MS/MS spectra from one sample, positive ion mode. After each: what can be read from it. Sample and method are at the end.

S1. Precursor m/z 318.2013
72.079 : 16.7 <C4H10N+>; 84.079 : 31.0 <C5H10N+>; 86.094 : 47.1 <C5H12N+>; 110.069 : 10.6 <C5H8N3+>; 114.089 : 13.1 <C6H12NO+>; 120.079 : 9.0; 129.100 : 16.1 <C6H13N2O+>; 143.116 : 34.5 <C7H15N2O+>; 150.057 : 9.6; 159.111 : 100.0 <C7H15N2O2+>; 160.111 : 8.8; 173.127 : 18.3 <C8H17N2O2+>; 195.091 : 15.0; 277.128 : 10.8
Assignment: Ion C14H28N3O5+, likely [M+H]+ of C14H27N3O5; structure open. A better scan would help confirm this. RT 129 s.
Possible structures for C14H27N3O5 [M+H]+ (probability): Ser-Val-Ile, CCC(C)C(NC(=O)C(NC(=O)C(N)CO)C(C)C)C(=O)O, p=6% | Ser-Ile-Val, CCC(C)C(NC(=O)C(N)CO)C(=O)NC(C(=O)O)C(C)C, p=6% | Leu-Ser-Val, CC(C)CC(N)C(=O)NC(CO)C(=O)NC(C(=O)O)C(C)C, p=5% | Ser-Leu-Val, CC(C)CC(NC(=O)C(N)CO)C(=O)NC(C(=O)O)C(C)C, p=4% | Ser-Val-Leu, CC(C)CC(NC(=O)C(NC(=O)C(N)CO)C(C)C)C(=O)O, p=4% | other, p=75%

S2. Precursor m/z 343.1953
70.064 : 36.9 <C4H8N+>; 84.079 : 30.3 <C5H10N+>; 86.094 : 100.0 <C5H12N+>; 110.070 : 36.3 <C5H8N3+>; 114.089 : 52.3 <C6H12NO+>; 116.069 : 63.0 <C5H10NO2+>; 127.083 : 25.3; 129.100 : 44.6 <C6H13N2O+>; 141.100 : 50.3 <C7H13N2O+>; 155.116 : 32.9 <C8H15N2O+>; 183.110 : 29.0 <C9H15N2O2+>; 200.138 : 45.5 <C9H18N3O2+>; 201.121 : 69.4 <C9H17N2O3+>; 215.138 : 67.8 <C10H19N2O3+>
Assignment: Ion C15H27N4O5+, likely [M+H]+ of C15H26N4O5; structure open. A better scan would help confirm this. RT 125 s.
Possible structures for C15H26N4O5 [M+H]+ (probability): Asn-Ile-Pro, CCC(C)C(NC(=O)C(N)CC(N)=O)C(=O)N1CCCC1C(=O)O, p=11% | Asn-Leu-Pro, CC(C)CC(NC(=O)C(N)CC(N)=O)C(=O)N1CCCC1C(=O)O, p=3% | other, p=86%

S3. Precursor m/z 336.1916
72.081 : 10.1 <C4H10N+>; 84.043 : 8.7 <C4H6NO+>; 84.080 : 15.1 <C5H10N+>; 86.094 : 27.8 <C5H12N+>; 110.067 : 10.1; 120.079 : 100.0; 121.081 : 9.8; 129.100 : 18.7 <C6H13N2O+>; 136.074 : 21.9 <C8H10NO+>; 145.096 : 8.2 <C6H13N2O2+>; 157.132 : 8.3 <C8H17N2O+>; 159.094 : 8.5; 188.068 : 27.2 <C11H10NO2+>; 234.121 : 24.2 <C12H16N3O2+>
Assignment: Tentatively Phe-Ala-Val, CC(NC(=O)C(N)Cc1ccccc1)C(=O)NC(C(=O)O)C(C)C or a related isomer (C17H25N3O4, [M+H]+). RT 120 s.
Possible structures for C17H25N3O4 [M+H]+ (probability): Phe-Ala-Val, CC(NC(=O)C(N)Cc1ccccc1)C(=O)NC(C(=O)O)C(C)C, p=8% | CC(=O)NC(Cc1ccccc1)C(=O)NC(CCCCN)C(=O)O, p=3% | other, p=89%

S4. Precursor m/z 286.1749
70.063 : 22.0 <C4H8N+>; 72.078 : 19.1; 84.078 : 24.7 <C5H10N+>; 86.095 : 74.3 <C5H12N+>; 116.069 : 66.7 <C5H10NO2+>; 129.100 : 62.5 <C6H13N2O+>; 143.116 : 66.9 <C7H15N2O+>; 156.066 : 20.8; 159.089 : 41.4 <C10H11N2+>; 171.089 : 25.5 <C11H11N2+>; 185.094 : 15.4; 186.100 : 36.2 <C11H12N3+>; 214.096 : 100.0; 242.091 : 17.7
Assignment: Ion formula probably C13H24N3O4+. Likely class: Carboxylic acids and derivatives. RT 124 s.
Possible structures for C13H23N3O4 [M+H]+ (probability): CC(C)CC(N)C(=O)NCC(=O)N1CCCC1C(=O)O, p=22% | Gly-Leu-Pro, CC(C)CC(NC(=O)CN)C(=O)N1CCCC1C(=O)O, p=6% | Ile-Gly-Pro, CCC(C)C(N)C(=O)NCC(=O)N1CCCC1C(=O)O, p=5% | Gly-Ile-Pro, CCC(C)C(NC(=O)CN)C(=O)N1CCCC1C(=O)O, p=4% | Val-Ala-Pro, CC(NC(=O)C(N)C(C)C)C(=O)N1CCCC1C(=O)O, p=4% | other, p=59%

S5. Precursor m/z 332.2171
72.080 : 10.3 <C4H10N+>; 84.078 : 9.1; 86.095 : 31.3 <C5H12N+>; 101.068 : 14.9 <C4H9N2O+>; 116.069 : 12.4 <C5H10NO2+>; 120.078 : 35.9; 121.082 : 17.0; 128.105 : 20.2 <C7H14NO+>; 129.100 : 20.1 <C6H13N2O+>; 136.074 : 10.5 <C8H10NO+>; 157.133 : 9.9 <C8H17N2O+>; 173.126 : 100.0 <C8H17N2O2+>; 187.143 : 26.7 <C9H19N2O2+>; 188.067 : 14.3
Assignment: Ion C15H30N3O5+, likely [M+H]+ of C15H29N3O5; structure open. RT 125 s.
Possible structures for C15H29N3O5 [M+H]+ (probability): Thr-Val-Ile, CCC(C)C(NC(=O)C(NC(=O)C(N)C(C)O)C(C)C)C(=O)O, p=19% | Thr-Val-Leu, CC(C)CC(NC(=O)C(NC(=O)C(N)C(C)O)C(C)C)C(=O)O, p=17% | other, p=64%

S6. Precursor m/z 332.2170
72.080 : 12.8 <C4H10N+>; 84.079 : 9.3 <C5H10N+>; 86.095 : 24.0 <C5H12N+>; 116.068 : 11.6 <C5H10NO2+>; 120.079 : 33.7; 121.083 : 10.7; 128.105 : 24.6 <C7H14NO+>; 129.102 : 14.6 <C6H13N2O+>; 136.073 : 8.9 <C8H10NO+>; 157.131 : 11.6 <C8H17N2O+>; 173.127 : 100.0 <C8H17N2O2+>; 174.128 : 9.9; 187.143 : 26.9 <C9H19N2O2+>; 188.070 : 9.9
Assignment: Ion C15H30N3O5+, likely [M+H]+ of C15H29N3O5; structure open. RT 124 s.
Possible structures for C15H29N3O5 [M+H]+ (probability): Thr-Val-Ile, CCC(C)C(NC(=O)C(NC(=O)C(N)C(C)O)C(C)C)C(=O)O, p=19% | Thr-Val-Leu, CC(C)CC(NC(=O)C(NC(=O)C(N)C(C)O)C(C)C)C(=O)O, p=17% | other, p=64%

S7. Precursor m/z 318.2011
70.065 : 3.3; 72.079 : 21.3 <C4H10N+>; 84.079 : 14.3 <C5H10N+>; 86.095 : 22.1 <C5H12N+>; 110.069 : 7.1 <C5H8N3+>; 114.089 : 14.7; 116.068 : 4.1 <C5H10NO2+>; 129.101 : 10.0 <C6H13N2O+>; 143.115 : 7.5 <C7H15N2O+>; 159.111 : 100.0 <C7H15N2O2+>; 160.114 : 8.3; 173.126 : 8.3 <C8H17N2O2+>; 195.090 : 9.6; 277.129 : 6.7
Assignment: Tentatively Ser-Val-Leu, CC(C)CC(NC(=O)C(NC(=O)C(N)CO)C(C)C)C(=O)O or a related isomer (C14H27N3O5, [M+H]+). Likely class: Carboxylic acids and derivatives. RT 130 s.
Possible structures for C14H27N3O5 [M+H]+ (probability): Ser-Val-Ile, CCC(C)C(NC(=O)C(NC(=O)C(N)CO)C(C)C)C(=O)O, p=20% | Ser-Val-Leu, CC(C)CC(NC(=O)C(NC(=O)C(N)CO)C(C)C)C(=O)O, p=15% | Ser-Leu-Val, CC(C)CC(NC(=O)C(N)CO)C(=O)NC(C(=O)O)C(C)C, p=7% | other, p=58%

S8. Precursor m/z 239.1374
84.079 : 10.5 <C5H10N+>; 103.052 : 5.9; 107.059 : 50.0 <C6H7N2+>; 110.067 : 7.4; 119.058 : 9.9 <C7H7N2+>; 120.079 : 16.3; 130.062 : 8.4; 133.076 : 7.3 <C8H9N2+>; 134.094 : 6.2 <C9H12N+>; 147.090 : 6.3 <C9H11N2+ loss of C3H8O3>; 170.058 : 6.6; 175.120 : 100.0 <C11H15N2+ loss of CH2O2 + H2O>; 176.125 : 11.1; 221.126 : 56.3 <C12H17N2O2+ loss of H2O>
Assignment: Ion C12H19N2O3+, likely [M+H]+ of C12H18N2O3; structure open. Likely class: Carboxylic acids and derivatives. A better scan would help confirm this. RT 138 s.

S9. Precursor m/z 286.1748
70.064 : 18.8 <C4H8N+>; 84.080 : 27.1 <C5H10N+>; 86.095 : 74.9 <C5H12N+>; 110.069 : 16.4 <C5H8N3+>; 116.068 : 47.4 <C5H10NO2+>; 120.079 : 24.4; 129.101 : 35.1 <C6H13N2O+>; 143.115 : 48.8 <C7H15N2O+>; 156.066 : 22.4; 159.089 : 52.9 <C10H11N2+>; 171.088 : 30.4; 186.101 : 30.6 <C11H12N3+>; 214.095 : 100.0; 215.098 : 17.4
Assignment: Ion C13H24N3O4+, likely [M+H]+ of C13H23N3O4; structure open. RT 127 s.

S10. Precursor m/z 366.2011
70.064 : 13.8 <C4H8N+>; 84.042 : 20.5 <C4H6NO+>; 84.079 : 26.7 <C5H10N+>; 86.095 : 100.0 <C5H12N+>; 102.053 : 14.8 <C4H8NO2+>; 110.069 : 38.7; 120.078 : 81.9; 129.100 : 38.3 <C6H13N2O+>; 136.073 : 67.1 <C8H10NO+>; 157.132 : 98.3 <C8H17N2O+>; 165.052 : 31.0 <C9H9O3+>; 182.080 : 20.7 <C9H12NO3+>; 187.142 : 80.5 <C9H19N2O2+>; 320.157 : 15.3 <C16H22N3O4+ loss of C2H6O>
Assignment: Tentatively Ala-Leu-Tyr, CC(C)CC(NC(=O)C(C)N)C(=O)NC(Cc1ccc(O)cc1)C(=O)O or a related isomer (C18H27N3O5, [M+H]+). RT 137 s.
Possible structures for C18H27N3O5 [M+H]+ (probability): Ala-Leu-Tyr, CC(C)CC(NC(=O)C(C)N)C(=O)NC(Cc1ccc(O)cc1)C(=O)O, p=6% | Leu-Ala-Tyr, CC(C)CC(N)C(=O)NC(C)C(=O)NC(Cc1ccc(O)cc1)C(=O)O, p=6% | Ile-Ala-Tyr, CCC(C)C(N)C(=O)NC(C)C(=O)NC(Cc1ccc(O)cc1)C(=O)O, p=5% | Ala-Ile-Tyr, CCC(C)C(NC(=O)C(C)N)C(=O)NC(Cc1ccc(O)cc1)C(=O)O, p=4% | other, p=79%

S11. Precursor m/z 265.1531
72.080 : 18.5 <C4H10N+>; 84.079 : 3.1; 91.052 : 5.9 <C7H7+>; 103.052 : 13.5 <C8H7+>; 104.053 : 2.7; 110.069 : 2.8; 116.069 : 3.2; 120.079 : 100.0; 121.081 : 8.5; 122.068 : 4.1; 130.063 : 2.6; 144.046 : 2.9; 166.084 : 4.2 <C9H12NO2+ loss of C5H9NO>; 175.085 : 2.8
Assignment: Likely Phenylalanylvaline, CC(C)C(NC(=O)C(N)Cc1ccccc1)C(=O)O or a close isomer (C14H20N2O3, [M+H]+). RT 115 s.
Possible structures for C14H20N2O3 [M+H]+ (probability): Phenylalanylvaline, CC(C)C(NC(=O)C(N)Cc1ccccc1)C(=O)O, p=76% | other, p=24%

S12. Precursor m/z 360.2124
70.064 : 14.9 <C4H8N+>; 84.043 : 24.7 <C4H6NO+>; 86.095 : 79.3 <C5H12N+>; 102.052 : 30.4; 116.069 : 26.8 <C5H10NO2+>; 129.064 : 23.1 <C5H9N2O2+>; 129.100 : 23.1 <C6H13N2O+>; 138.089 : 21.0 <C8H12NO+>; 170.114 : 20.1; 182.126 : 40.4 <C9H16N3O+>; 183.110 : 52.1 <C9H15N2O2+>; 197.127 : 53.7 <C10H17N2O2+>; 200.138 : 19.3 <C9H18N3O2+>; 215.137 : 100.0 <C10H19N2O3+>
Assignment: Tentatively Glu-Val-Leu, CC(C)CC(NC(=O)C(NC(=O)C(N)CCC(=O)O)C(C)C)C(=O)O or a related isomer (C16H29N3O6, [M+H]+). RT 118 s.
Possible structures for C16H29N3O6 [M+H]+ (probability): Glu-Val-Leu, CC(C)CC(NC(=O)C(NC(=O)C(N)CCC(=O)O)C(C)C)C(=O)O, p=11% | Glu-Leu-Val, CC(C)CC(NC(=O)C(N)CCC(=O)O)C(=O)NC(C(=O)O)C(C)C, p=9% | Glu-Val-Ile, CCC(C)C(NC(=O)C(NC(=O)C(N)CCC(=O)O)C(C)C)C(=O)O, p=4% | Glu-Ile-Val, CCC(C)C(NC(=O)C(N)CCC(=O)O)C(=O)NC(C(=O)O)C(C)C, p=4% | other, p=72%

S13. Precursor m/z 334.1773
72.080 : 13.7 <C4H10N+>; 84.079 : 14.4 <C5H10N+>; 86.095 : 32.8 <C5H12N+>; 101.069 : 12.1 <C4H9N2O+>; 110.068 : 9.2; 116.067 : 11.3; 120.078 : 42.3; 128.104 : 25.5; 129.100 : 15.2 <C6H13N2O+>; 146.059 : 12.9 <C9H8NO+>; 157.131 : 17.8 <C8H17N2O+>; 173.126 : 100.0 <C8H17N2O2+>; 187.142 : 11.5 <C9H19N2O2+>; 188.069 : 14.3 <C11H10NO2+>
Assignment: Ion formula probably C17H24N3O4+. The call may need more than this one scan. RT 126 s.
Possible structures for C17H23N3O4 [M+H]+ (probability): Ala-Phe-Pro, CC(N)C(=O)NC(Cc1ccccc1)C(=O)N1CCCC1C(=O)O, p=13% | Phe-Ala-Pro, CC(NC(=O)C(N)Cc1ccccc1)C(=O)N1CCCC1C(=O)O, p=7% | other, p=80%

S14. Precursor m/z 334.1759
72.079 : 9.7 <C4H10N+>; 74.059 : 11.5 <C3H8NO+>; 84.079 : 15.5 <C5H10N+>; 86.094 : 28.5 <C5H12N+>; 101.069 : 21.2 <C4H9N2O+>; 110.068 : 7.1; 120.079 : 21.7; 128.105 : 20.2 <C7H14NO+>; 129.101 : 19.1 <C6H13N2O+>; 136.073 : 8.4 <C8H10NO+>; 142.121 : 9.3 <C8H16NO+>; 143.116 : 7.5 <C7H15N2O+>; 173.126 : 100.0 <C8H17N2O2+>; 187.142 : 61.2 <C9H19N2O2+>
Assignment: Ion C14H28N3O4S+, likely [M+H]+ of C14H27N3O4S; structure open. A better scan would help confirm this. RT 131 s.

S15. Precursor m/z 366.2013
84.042 : 10.8; 86.095 : 27.8 <C5H12N+>; 102.055 : 10.8 <C4H8NO2+>; 110.069 : 21.3 <C5H8N3+>; 120.078 : 100.0; 129.100 : 36.3 <C6H13N2O+>; 130.086 : 12.9 <C6H12NO2+>; 136.073 : 36.5 <C8H10NO+>; 143.116 : 10.6 <C7H15N2O+>; 166.085 : 11.1 <C9H12NO2+>; 187.143 : 28.6 <C9H19N2O2+>; 219.147 : 17.8 <C13H19N2O+>; 323.195 : 19.1 <C17H27N2O4+ loss of HNCO>; 366.198 : 11.2 <precursor>
Assignment: Ion formula probably C18H28N3O5+. RT 120 s.
Possible structures for C18H27N3O5 [M+H]+ (probability): Leu-Ser-Phe, CC(C)CC(N)C(=O)NC(CO)C(=O)NC(Cc1ccccc1)C(=O)O, p=19% | Ser-Leu-Phe, CC(C)CC(NC(=O)C(N)CO)C(=O)NC(Cc1ccccc1)C(=O)O, p=14% | Leu-Phe-Ser, CC(C)CC(N)C(=O)NC(Cc1ccccc1)C(=O)NC(CO)C(=O)O, p=5% | Phe-Leu-Ser, CC(C)CC(NC(=O)C(N)Cc1ccccc1)C(=O)NC(CO)C(=O)O, p=5% | Phe-Ser-Ile, CCC(C)C(NC(=O)C(CO)NC(=O)C(N)Cc1ccccc1)C(=O)O, p=4% | other, p=53%

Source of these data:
Source: Homo sapiens
Acquired on: maXis
Preparation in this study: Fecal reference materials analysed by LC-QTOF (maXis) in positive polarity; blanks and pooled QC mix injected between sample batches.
Material: homogenized human fecal material
Method: positive polarity, maXis Q-TOF
Title: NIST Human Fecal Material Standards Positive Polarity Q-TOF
